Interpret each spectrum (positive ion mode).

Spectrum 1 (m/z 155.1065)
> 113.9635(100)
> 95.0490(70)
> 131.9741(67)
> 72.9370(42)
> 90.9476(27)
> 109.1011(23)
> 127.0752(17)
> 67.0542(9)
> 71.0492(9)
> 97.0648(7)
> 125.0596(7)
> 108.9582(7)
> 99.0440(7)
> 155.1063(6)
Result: C9H15O2+; most likely C9H14O2 as [M+H]+. No structure assigned. Much of the strong signal is not assigned to this ion. Eluted at 696 s.

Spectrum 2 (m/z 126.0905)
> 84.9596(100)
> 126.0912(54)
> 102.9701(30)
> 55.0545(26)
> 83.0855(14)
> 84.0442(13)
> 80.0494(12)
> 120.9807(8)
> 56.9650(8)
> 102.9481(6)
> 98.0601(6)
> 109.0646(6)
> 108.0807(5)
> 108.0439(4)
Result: Ion formula C7H12NO+; adduct and structure open. Eluted at 697 s.

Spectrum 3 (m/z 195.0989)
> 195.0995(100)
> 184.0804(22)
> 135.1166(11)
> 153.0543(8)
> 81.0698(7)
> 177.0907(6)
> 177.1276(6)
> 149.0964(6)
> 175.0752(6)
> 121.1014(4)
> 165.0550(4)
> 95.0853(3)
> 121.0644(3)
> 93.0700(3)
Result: Best ion formula, uncertain: C9H16NaO3+. Another ion of the same compound would help confirm this. Eluted at 698 s.

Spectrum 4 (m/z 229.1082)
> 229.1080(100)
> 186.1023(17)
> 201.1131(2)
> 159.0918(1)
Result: C12H13N4O+; most likely C12H12N4O as [M+H]+. No structure assigned. Eluted at 698 s.
Annotated peaks: 229.1080 C12H13N4O+ precursor | 201.1131 C11H13N4+ (loss of CO) | 186.1023 C11H12N3+ (loss of HNCO)
Possible structures for C12H12N4O [M+H]+ (probability): CC1(C)CC2(C)OC(=N)C1(C#N)C2(C#N)C#N, p=0.39 | other, p=0.61

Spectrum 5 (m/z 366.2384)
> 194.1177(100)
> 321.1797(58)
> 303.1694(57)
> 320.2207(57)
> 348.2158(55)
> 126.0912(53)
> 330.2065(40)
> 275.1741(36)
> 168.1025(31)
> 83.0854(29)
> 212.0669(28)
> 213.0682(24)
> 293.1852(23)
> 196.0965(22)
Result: Small ions: 126.0912 C7H12NO+, 83.0854 C6H11+. Candidate ion formulas, none certain: C19H32N3O4+, score 0.23. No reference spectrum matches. Eluted at 698 s.

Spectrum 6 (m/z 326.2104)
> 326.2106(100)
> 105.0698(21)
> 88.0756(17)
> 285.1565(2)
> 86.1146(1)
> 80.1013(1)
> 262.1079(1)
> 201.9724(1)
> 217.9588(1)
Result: C21H28NO2+; most likely C21H27NO2 as [M+H]+. No structure assigned. Likely class: Benzene and substituted derivatives. Eluted at 698 s.
Annotated peaks: 326.2106 C21H28NO2+ precursor | 105.0698 C8H9+ | 88.0756 C4H10NO+
Possible structures for C21H27NO2 [M+H]+ (probability): c1ccc(OCc2ccc(CCCCN3CCOCC3)cc2)cc1, p=0.27 | 4-[2-methyl-3-[4-(phenoxymethyl)phenyl]propyl]morpholine, CC(Cc1ccc(COc2ccccc2)cc1)CN1CCOCC1, p=0.06 | 4-[3-[4-(2-phenylethoxy)phenyl]propyl]morpholine, c1ccc(CCOc2ccc(CCCN3CCOCC3)cc2)cc1, p=0.05 | 4-[3-[4-[(4-methylphenyl)methoxy]phenyl]propyl]morpholine, Cc1ccc(COc2ccc(CCCN3CCOCC3)cc2)cc1, p=0.04 | other, p=0.58

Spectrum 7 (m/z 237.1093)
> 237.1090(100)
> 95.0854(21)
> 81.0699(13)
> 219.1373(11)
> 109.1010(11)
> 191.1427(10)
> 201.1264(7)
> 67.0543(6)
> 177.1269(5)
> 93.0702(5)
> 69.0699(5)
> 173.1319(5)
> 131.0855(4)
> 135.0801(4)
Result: Small ions: 109.1010 C8H13+, 95.0854 C7H11+, 93.0702 C7H9+, 81.0699 C6H9+, 69.0699 C5H9+, 67.0543 C5H7+. No confident formula. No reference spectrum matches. Eluted at 699 s.

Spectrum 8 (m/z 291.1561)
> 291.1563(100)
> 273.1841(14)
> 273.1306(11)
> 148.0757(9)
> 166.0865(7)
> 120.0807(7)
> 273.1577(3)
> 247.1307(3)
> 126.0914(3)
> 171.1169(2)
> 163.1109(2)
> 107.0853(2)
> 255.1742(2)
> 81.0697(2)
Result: Small ions: 126.0914 C7H12NO+, 120.0807 C8H10N+, 107.0853 C8H11+, 81.0697 C6H9+. No confident formula. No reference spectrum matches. Eluted at 700 s.

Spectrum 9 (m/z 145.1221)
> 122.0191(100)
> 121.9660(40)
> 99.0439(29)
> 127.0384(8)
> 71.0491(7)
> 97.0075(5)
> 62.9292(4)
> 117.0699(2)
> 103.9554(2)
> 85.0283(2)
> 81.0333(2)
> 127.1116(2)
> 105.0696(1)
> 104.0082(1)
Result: C8H17O2+; most likely C8H16O2 as [M+H]+. No structure assigned. Much of the strong signal is not assigned to this ion. Eluted at 701 s.

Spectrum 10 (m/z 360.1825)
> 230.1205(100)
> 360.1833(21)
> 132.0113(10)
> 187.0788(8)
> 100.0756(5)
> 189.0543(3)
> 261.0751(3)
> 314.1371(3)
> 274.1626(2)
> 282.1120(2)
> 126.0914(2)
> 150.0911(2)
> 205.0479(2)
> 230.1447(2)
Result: Candidate ion formulas, none certain: C17H30NO5S+, score 0.37. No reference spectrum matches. Eluted at 702 s.

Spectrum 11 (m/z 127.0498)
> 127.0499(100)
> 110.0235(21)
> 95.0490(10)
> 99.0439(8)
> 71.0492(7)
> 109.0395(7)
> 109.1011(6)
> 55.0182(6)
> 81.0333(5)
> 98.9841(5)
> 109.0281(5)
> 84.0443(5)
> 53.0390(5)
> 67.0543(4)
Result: [M+H]+ of C5H6N2O2, probably Thymine, Cc1cnc(O)nc1O. Eluted at 702 s.

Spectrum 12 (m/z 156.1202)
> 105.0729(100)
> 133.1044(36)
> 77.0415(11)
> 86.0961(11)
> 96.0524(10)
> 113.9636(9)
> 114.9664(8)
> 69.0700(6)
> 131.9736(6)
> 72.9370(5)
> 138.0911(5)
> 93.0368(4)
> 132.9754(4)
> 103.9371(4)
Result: No confident formula. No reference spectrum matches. Eluted at 703 s.

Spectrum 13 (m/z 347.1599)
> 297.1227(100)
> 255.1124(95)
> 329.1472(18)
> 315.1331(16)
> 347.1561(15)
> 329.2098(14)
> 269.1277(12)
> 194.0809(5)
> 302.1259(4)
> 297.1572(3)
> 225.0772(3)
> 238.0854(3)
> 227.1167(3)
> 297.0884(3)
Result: C18H23N2O5+; most likely C18H22N2O5 as [M+H]+. No structure assigned. Eluted at 704 s.
Annotated peaks: 347.1561 C18H23N2O5+ precursor | 315.1331 C17H19N2O4+ (loss of CH4O) | 297.1227 C17H17N2O3+ (loss of CH6O2) | 269.1277 C16H17N2O2+ (loss of C2H6O3) | 255.1124 C15H15N2O2+ (loss of C3H8O3) | 194.0809 C10H12NO3+

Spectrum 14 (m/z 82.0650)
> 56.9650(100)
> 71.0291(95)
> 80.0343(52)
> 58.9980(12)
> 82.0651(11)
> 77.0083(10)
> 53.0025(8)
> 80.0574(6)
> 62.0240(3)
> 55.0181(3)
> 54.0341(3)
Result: Ion formula C5H8N+; adduct and structure open. Another ion of the same compound would help confirm this. Much of the strong signal is not assigned to this ion. Eluted at 707 s.

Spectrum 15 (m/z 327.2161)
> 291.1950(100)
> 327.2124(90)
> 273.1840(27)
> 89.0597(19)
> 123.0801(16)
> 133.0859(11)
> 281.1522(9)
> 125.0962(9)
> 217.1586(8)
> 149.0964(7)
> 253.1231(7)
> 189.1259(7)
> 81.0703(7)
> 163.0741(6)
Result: Mass differences fit 2 H2O to 291.1950, 3 H2O to 273.1840. Candidate ion formulas, none certain: C18H31O5+, score 0.72. Under C18H31O5+: fragments: 291.1950 C18H27O3+, 273.1840 C18H25O2+, 217.1586 C15H21O+, 149.0964 C10H13O+, 125.0962 C8H13O+, 123.0801 C8H11O+, 81.0703 C6H9+. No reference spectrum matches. Eluted at 707 s.

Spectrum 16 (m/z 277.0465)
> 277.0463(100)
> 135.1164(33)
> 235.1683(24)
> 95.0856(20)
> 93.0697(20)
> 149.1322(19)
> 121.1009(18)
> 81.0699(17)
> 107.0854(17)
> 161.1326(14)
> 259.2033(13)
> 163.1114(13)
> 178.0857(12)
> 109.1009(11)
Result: Small ions: 121.1009 C9H13+, 109.1009 C8H13+, 107.0854 C8H11+, 95.0856 C7H11+, 93.0697 C7H9+, 81.0699 C6H9+. No confident formula. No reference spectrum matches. Eluted at 707 s.

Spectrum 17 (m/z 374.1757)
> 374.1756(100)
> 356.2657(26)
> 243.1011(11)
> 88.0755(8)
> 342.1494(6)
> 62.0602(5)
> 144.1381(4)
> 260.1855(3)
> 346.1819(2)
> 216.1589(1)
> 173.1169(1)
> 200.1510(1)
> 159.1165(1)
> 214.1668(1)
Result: Mass differences fit CH4O to 342.1494. Small ions: 173.1169 C9H17O3+, 144.1381 C8H18NO+, 88.0755 C4H10NO+, 62.0602 C2H8NO+. No confident formula. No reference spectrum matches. Eluted at 709 s.

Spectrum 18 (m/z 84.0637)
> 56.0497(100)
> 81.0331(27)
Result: C4H7N2+; most likely C4H6N2 as [M+H]+. No structure assigned. What was isolated is the M+1 isotope of that ion. Eluted at 709 s.

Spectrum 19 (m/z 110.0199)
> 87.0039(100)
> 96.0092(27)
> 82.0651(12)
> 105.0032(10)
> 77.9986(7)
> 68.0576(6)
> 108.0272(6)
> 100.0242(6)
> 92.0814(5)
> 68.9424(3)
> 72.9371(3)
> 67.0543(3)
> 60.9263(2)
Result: Likely magnesium adduct ion: MgC2H4N3O+. Eluted at 710 s.

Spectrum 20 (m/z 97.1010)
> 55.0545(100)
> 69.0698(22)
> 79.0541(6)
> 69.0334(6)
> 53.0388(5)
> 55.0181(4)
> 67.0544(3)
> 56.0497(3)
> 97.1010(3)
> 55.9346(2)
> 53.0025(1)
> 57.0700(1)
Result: Ion formula C7H13+; adduct and structure open. This scan alone may not settle the call. Eluted at 712 s.
Annotated peaks: 97.1010 C7H13+ precursor | 69.0698 C5H9+ (loss of C2H4) | 55.0545 C4H7+ (loss of C3H6) | 53.0388 C4H5+ (loss of C3H8)

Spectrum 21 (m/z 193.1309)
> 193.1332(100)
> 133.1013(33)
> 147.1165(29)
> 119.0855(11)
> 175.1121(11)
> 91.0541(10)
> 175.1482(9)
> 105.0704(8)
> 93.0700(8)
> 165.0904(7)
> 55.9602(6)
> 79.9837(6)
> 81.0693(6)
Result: Small ions: 81.0693 C6H9+. No confident formula. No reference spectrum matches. Eluted at 715 s.

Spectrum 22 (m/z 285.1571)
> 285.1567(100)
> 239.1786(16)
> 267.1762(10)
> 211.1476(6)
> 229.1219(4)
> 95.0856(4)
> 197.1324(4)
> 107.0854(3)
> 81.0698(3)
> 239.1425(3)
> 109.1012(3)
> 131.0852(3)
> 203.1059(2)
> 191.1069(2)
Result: Best ion formula, uncertain: C15H22N2NaO2+. Another ion of the same compound would help confirm this. Eluted at 718 s.
Annotated peaks: 285.1567 C15H22N2NaO2+ precursor | 229.1219 C15H17O2+ (loss of H5N2Na) | 203.1059 C13H15O2+ (loss of C2H7N2Na) | 197.1324 C15H17+ (loss of H5N2NaO2) | 191.1069 C12H15O2+ (loss of C3H7N2Na) | 131.0852 C10H11+ | 109.1012 C8H13+ | 107.0854 C8H11+ | 95.0856 C7H11+ | 81.0698 C6H9+

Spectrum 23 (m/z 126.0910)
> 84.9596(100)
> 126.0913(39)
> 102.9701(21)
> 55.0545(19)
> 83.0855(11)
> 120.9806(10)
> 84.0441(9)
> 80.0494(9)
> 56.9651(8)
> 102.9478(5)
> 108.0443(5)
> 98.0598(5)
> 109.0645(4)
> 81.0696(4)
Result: Ion formula C7H12NO+; adduct and structure open. Much of the strong signal is not assigned to this ion. Eluted at 719 s.

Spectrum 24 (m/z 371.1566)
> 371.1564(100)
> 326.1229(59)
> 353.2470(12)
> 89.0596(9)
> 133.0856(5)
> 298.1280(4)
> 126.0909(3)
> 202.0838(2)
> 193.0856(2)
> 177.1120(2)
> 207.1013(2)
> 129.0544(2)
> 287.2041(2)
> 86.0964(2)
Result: Best ion formula, uncertain: C18H24N2NaO5+. Another ion of the same compound would help confirm this. Eluted at 719 s.
Annotated peaks: 371.1564 C18H24N2NaO5+ precursor | 326.1229 C16H19N2NaO4+• | 126.0909 C7H12NO+

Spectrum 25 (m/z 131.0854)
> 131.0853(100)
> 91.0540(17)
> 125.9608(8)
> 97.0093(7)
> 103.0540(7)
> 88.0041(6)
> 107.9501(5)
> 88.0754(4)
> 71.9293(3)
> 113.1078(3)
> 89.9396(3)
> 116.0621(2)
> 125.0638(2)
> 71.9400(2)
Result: Ion formula C10H11+; adduct and structure open. Eluted at 721 s.

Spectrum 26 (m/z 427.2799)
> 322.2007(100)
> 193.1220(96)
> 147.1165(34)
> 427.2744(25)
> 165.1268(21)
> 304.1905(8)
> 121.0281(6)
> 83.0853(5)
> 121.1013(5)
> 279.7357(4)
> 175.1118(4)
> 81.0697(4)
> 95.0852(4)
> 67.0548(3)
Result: C22H39N2O6+; most likely C22H35NO6 as [M+NH4]+. No structure assigned. Eluted at 721 s.
Annotated peaks: 322.2007 C18H28NO4+ | 193.1220 C12H17O2+ | 175.1118 C12H15O+ | 165.1268 C11H17O+ | 147.1165 C11H15+ | 121.1013 C9H13+ | 121.0281 C7H5O2+ | 83.0853 C6H11+

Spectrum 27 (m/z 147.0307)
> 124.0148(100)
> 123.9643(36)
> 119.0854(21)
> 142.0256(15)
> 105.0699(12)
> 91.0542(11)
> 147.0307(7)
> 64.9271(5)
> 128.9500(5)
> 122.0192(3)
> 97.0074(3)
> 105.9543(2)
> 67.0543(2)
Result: No confident formula. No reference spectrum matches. Eluted at 722 s.

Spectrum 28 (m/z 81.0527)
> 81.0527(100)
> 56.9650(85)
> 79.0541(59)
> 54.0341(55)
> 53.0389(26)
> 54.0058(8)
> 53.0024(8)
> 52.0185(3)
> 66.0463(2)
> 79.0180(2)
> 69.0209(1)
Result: No confident formula. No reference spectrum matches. Eluted at 725 s.

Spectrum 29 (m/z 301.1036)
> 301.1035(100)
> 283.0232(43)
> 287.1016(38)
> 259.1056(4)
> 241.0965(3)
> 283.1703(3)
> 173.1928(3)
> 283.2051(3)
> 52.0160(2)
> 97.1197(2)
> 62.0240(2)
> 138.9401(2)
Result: Ion formula C15H18NaO5+; adduct and structure open. Another ion of the same compound would help confirm this. Eluted at 725 s.

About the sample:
Organism: Homo sapiens
Run details: treatment: vegan diet; method: LC-MS/MS positive, data-dependent MS2 setting IE2; material: stool; extract: lyophilized
Data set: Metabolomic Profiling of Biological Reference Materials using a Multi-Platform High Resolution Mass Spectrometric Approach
